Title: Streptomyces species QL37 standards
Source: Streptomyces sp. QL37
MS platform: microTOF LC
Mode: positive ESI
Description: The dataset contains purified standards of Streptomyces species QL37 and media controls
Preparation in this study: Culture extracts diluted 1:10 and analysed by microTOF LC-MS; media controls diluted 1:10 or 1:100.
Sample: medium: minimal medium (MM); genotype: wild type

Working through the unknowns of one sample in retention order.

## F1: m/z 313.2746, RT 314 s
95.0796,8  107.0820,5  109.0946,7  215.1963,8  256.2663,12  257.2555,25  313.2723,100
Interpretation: Tentative composition C19H37O3+. A better scan would help confirm this.

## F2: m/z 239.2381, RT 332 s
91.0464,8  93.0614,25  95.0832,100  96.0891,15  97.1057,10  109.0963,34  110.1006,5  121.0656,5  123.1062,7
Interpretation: Tentative composition C16H31O+. Much of the strong signal is not assigned to this ion.

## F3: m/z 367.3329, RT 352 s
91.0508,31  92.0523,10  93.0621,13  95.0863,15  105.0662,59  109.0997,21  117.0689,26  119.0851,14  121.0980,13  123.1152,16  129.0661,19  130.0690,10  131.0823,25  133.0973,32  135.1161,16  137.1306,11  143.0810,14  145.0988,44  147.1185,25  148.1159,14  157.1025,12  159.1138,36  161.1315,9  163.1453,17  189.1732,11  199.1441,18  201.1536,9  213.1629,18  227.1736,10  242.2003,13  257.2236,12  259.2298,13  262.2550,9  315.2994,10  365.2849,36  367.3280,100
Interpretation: Fragments with one fitting formula: 95.0863 C7H11+. Candidate ion formulas, none certain: C22H43N2O2+ 0.41. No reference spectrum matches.

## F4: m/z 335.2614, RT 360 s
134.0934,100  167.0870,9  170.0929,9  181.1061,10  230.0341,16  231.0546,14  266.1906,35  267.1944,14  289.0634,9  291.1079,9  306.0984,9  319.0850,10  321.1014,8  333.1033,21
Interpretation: Candidate ion formulas, none certain: C21H35O3+ 0.32. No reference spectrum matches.

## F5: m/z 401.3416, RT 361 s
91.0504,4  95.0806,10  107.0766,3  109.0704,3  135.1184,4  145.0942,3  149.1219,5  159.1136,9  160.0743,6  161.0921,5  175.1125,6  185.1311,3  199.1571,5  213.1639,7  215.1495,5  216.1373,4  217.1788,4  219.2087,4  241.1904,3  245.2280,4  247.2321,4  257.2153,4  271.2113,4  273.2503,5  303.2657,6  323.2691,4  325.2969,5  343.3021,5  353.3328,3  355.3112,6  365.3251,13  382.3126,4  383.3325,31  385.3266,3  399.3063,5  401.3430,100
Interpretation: Main product ions: 383.3325 C27H43O+, 213.1639 C16H21+. Tentative composition C27H45O2+.

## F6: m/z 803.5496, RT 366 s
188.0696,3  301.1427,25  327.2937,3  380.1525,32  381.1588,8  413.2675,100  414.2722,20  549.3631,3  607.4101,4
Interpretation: Tentative composition C48H76NaO8+. Estimated probability 0.75.

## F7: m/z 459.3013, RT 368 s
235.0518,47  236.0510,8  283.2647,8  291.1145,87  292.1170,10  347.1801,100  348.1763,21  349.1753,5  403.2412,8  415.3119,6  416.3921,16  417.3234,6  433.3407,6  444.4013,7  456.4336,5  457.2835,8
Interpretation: Main product ions: 403.2412 C24H36O3P+, 347.1801 C20H28O3P+, 291.1145 C16H20O3P+. Likely formula C28H43O3P ([M+H]+, ion C28H44O3P+). Likely class: Benzene and substituted derivatives. Estimated probability 0.90.
Structure candidates for C28H43O3P [M+H]+, most likely first: bis(2,4-ditert-butylphenyl) hydrogen phosphite, CC(C)(C)c1ccc(OP(O)Oc2ccc(C(C)(C)C)cc2C(C)(C)C)c(C(C)(C)C)c1, p=49%; bis(3,5-ditert-butylphenyl) hydrogen phosphite, CC(C)(C)c1cc(OP(O)Oc2cc(C(C)(C)C)cc(C(C)(C)C)c2)cc(C(C)(C)C)c1, p=3%; bis(3,4-ditert-butylphenyl) hydrogen phosphite, CC(C)(C)c1ccc(OP(O)Oc2ccc(C(C)(C)C)c(C(C)(C)C)c2)cc1C(C)(C)C, p=3%; something else, p=45%

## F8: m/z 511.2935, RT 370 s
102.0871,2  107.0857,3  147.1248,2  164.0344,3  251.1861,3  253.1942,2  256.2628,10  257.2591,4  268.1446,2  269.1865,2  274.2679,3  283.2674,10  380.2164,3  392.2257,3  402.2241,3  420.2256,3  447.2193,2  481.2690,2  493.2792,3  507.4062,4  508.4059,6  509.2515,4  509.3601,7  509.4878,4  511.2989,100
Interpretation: Mass differences fit H2O to 493.2792. Ion formula C29H45NaO4P+; adduct and structure open. This ion alone may not settle the call.

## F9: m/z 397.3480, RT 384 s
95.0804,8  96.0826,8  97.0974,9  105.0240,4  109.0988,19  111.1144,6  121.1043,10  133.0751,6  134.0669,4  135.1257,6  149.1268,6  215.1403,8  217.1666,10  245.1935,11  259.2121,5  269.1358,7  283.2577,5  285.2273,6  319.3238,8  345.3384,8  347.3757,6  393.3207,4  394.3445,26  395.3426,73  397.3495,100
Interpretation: Tentative composition C28H45O+. A better scan would help confirm this. Much of the strong signal is not assigned to this ion.

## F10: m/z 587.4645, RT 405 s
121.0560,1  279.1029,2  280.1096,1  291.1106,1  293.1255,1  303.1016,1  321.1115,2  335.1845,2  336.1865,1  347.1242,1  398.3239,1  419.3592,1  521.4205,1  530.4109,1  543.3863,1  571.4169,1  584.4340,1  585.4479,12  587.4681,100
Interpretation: Candidate ion formulas, none certain: C32H63N2O7+ 0.13. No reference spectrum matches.

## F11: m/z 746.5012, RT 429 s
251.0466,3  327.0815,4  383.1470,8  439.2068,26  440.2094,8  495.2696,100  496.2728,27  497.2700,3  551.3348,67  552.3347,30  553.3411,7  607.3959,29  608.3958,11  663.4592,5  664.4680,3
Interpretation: Candidate ion formulas, none certain: C46H68NO7+ 0.09. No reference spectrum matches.

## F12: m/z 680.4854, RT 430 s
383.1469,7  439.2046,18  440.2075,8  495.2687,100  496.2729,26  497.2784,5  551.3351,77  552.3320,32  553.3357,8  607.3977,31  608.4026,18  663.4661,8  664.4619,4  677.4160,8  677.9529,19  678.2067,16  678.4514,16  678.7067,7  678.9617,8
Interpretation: Main product ions: 607.3977 C38H56O4P+, 495.2687 C30H40O4P+. [M+NH4]+ of C42H63O4P, probably Tris(2,4-di-tert-butylphenyl)phosphate, CC(C)(C)c1ccc(OP(=O)(Oc2ccc(C(C)(C)C)cc2C(C)(C)C)Oc2ccc(C(C)(C)C)cc2C(C)(C)C)c(C(C)(C)C)c1. Estimated probability 0.76.
Structure candidates for C42H63O4P [M+NH4]+, most likely first: Tris(2,4-di-tert-butylphenyl)phosphate, CC(C)(C)c1ccc(OP(=O)(Oc2ccc(C(C)(C)C)cc2C(C)(C)C)Oc2ccc(C(C)(C)C)cc2C(C)(C)C)c(C(C)(C)C)c1, p=76%; something else, p=24%

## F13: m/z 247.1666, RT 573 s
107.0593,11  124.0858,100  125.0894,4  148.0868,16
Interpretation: Fragments: 148.0868 C8H10N3+, 124.0858 C6H10N3+, 107.0593 C6H7N2+. Tentative composition C12H19N6+. Estimated probability 0.74.

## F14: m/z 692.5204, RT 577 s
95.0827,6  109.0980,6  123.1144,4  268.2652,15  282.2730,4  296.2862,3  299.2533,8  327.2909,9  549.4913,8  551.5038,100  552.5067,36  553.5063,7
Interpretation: Main product ions: 551.5038 C35H67O4+, 327.2909 C20H39O3+, 268.2652 C17H34NO+. Tentatively the lipid PE 32:0 (C37H74NO8P, [M+H]+). Estimated probability 0.59.
